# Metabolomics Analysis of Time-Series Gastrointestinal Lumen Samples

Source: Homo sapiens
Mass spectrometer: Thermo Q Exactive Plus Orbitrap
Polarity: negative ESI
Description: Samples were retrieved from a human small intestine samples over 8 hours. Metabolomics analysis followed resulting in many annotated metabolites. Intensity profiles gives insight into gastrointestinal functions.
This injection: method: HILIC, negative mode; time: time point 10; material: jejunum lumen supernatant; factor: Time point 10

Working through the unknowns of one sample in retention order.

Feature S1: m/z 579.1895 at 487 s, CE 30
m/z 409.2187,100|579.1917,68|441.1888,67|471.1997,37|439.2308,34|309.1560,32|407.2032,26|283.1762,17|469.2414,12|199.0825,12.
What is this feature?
Formula: undetermined. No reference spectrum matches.

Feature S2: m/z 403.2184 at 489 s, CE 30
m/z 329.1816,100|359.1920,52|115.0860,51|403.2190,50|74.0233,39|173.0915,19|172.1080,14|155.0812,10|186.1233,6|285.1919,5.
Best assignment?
By mass alone: 173.0915 C7H13N2O3-, 115.0860 C5H11N2O-, 74.0233 C2H4NO2-. Ranked ion formulas (unconfirmed): C17H31N4O7- 0.24. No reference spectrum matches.

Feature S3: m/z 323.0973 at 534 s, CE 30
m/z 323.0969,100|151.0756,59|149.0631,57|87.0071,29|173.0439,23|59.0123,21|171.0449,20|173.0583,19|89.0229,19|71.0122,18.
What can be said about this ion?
Fragments: 173.0583 C11H9O2-, 173.0439 C7H9O5-, 151.0756 C9H11O2-, 87.0071 C3H3O3-. Ion formula probably C12H19O10-. Estimated probability 0.60.

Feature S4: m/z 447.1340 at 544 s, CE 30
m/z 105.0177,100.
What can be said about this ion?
Ion formula probably C15H27O15-. Estimated probability 0.68.

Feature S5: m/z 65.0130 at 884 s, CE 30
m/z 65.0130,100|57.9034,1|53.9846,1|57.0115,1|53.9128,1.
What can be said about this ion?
Reads as inorganic or metal-containing ion. Estimated probability 0.65.
